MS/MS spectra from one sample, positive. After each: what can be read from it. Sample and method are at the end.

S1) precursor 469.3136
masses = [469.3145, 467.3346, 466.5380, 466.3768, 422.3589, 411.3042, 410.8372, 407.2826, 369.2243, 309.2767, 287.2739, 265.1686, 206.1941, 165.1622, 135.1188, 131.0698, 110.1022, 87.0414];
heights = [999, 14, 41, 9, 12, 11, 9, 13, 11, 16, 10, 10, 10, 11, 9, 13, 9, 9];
Ion formula probably C26H45O7+. This scan alone may not settle the call. Retention 451 s.

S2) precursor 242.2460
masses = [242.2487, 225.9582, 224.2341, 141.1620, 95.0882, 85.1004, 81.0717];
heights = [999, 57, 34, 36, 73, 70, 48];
Ion formula probably C15H32NO+. This scan alone may not settle the call. Retention 454 s.

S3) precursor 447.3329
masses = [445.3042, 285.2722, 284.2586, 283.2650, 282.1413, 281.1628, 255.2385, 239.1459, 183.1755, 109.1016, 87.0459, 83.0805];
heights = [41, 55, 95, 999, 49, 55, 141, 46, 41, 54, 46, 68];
Ion formula probably C24H47O7+. This scan alone may not settle the call. Retention 454 s.

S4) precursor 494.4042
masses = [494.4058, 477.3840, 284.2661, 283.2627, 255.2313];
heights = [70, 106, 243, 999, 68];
Ion formula C26H56NO7+; adduct and structure open. Some main peaks are unassigned, so the spectrum may be mixed. Retention 455 s.

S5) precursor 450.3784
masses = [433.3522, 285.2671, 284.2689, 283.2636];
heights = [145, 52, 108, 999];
Ion formula C24H52NO6+; adduct and structure open. Some main peaks are unassigned, so the spectrum may be mixed. Retention 460 s.

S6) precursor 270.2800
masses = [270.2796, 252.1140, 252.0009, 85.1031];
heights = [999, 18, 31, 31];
Ion formula C17H36NO+; adduct and structure open. This scan alone may not settle the call. Retention 460 s.

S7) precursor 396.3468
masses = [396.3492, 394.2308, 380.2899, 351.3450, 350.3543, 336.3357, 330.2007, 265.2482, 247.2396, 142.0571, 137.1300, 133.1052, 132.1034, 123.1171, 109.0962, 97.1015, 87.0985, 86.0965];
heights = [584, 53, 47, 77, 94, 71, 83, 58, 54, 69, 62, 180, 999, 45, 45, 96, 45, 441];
Ion formula C24H46NO3+; adduct and structure open. This scan alone may not settle the call. Some main peaks are unassigned, so the spectrum may be mixed. Retention 461 s.

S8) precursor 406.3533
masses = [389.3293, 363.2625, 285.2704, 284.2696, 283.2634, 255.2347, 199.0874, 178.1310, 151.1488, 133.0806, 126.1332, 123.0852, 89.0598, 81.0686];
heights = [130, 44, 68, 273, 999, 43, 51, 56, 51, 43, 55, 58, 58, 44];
Ion formula probably C22H48NO5+. This scan alone may not settle the call. Some main peaks are unassigned, so the spectrum may be mixed. Retention 462 s.

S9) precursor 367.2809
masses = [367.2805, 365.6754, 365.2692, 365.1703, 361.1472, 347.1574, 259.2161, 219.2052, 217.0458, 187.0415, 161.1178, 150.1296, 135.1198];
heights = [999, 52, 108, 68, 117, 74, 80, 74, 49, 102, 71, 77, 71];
Ion formula probably C20H40NaO4+. This scan alone may not settle the call. Retention 462 s.

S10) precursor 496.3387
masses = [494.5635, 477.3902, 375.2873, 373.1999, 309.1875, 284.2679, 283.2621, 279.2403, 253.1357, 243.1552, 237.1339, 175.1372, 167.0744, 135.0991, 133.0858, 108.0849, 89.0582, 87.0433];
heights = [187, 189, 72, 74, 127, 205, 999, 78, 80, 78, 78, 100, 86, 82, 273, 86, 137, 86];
Low-mass fragments fit 87.0433 C4H7O2+. No confident formula. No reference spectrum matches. Retention 462 s.

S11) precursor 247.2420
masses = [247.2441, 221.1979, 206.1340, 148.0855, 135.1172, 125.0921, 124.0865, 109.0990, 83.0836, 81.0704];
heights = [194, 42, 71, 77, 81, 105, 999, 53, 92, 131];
Ion formula probably C18H31+. Another ion of the same compound would help confirm this. Some main peaks are unassigned, so the spectrum may be mixed. Retention 464 s.

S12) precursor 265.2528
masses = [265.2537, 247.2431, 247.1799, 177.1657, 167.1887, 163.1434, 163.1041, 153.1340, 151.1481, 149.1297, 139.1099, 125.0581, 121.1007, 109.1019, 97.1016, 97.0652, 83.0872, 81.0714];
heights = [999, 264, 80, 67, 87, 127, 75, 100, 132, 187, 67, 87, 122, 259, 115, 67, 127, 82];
Ion formula C18H33O+; adduct and structure open. Retention 465 s.

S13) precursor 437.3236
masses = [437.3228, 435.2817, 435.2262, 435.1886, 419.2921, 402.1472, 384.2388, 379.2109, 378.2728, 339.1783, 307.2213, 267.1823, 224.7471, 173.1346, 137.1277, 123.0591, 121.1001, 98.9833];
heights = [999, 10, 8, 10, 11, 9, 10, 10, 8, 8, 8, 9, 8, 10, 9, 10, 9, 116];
Ion formula probably C24H46NaO5+. Another ion of the same compound would help confirm this. Confidence 0.71. Retention 466 s.
Assigned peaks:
  m/z 437.3228 precursor
  m/z 121.1001 C9H13+

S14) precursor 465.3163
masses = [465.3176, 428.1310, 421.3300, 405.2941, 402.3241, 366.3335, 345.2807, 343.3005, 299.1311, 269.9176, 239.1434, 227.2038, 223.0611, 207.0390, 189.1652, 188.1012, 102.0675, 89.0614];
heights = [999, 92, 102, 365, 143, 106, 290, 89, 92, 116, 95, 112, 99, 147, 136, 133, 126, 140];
Ion formula probably C25H46NaO6+. This scan alone may not settle the call. Retention 467 s.

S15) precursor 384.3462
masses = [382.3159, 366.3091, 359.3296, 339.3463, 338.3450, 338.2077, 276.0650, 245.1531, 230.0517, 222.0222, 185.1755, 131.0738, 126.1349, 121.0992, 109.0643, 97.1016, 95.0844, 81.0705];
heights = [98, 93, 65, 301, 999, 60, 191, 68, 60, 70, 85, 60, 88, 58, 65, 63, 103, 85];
Ion formula probably C23H46NO3+. Retention 467 s.

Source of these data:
Species: Homo sapiens
Mass spectrometer: maXis
Study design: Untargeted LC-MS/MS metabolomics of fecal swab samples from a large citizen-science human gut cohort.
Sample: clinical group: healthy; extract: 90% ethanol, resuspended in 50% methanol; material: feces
Dataset: AmericanGut3K dataset
Accession: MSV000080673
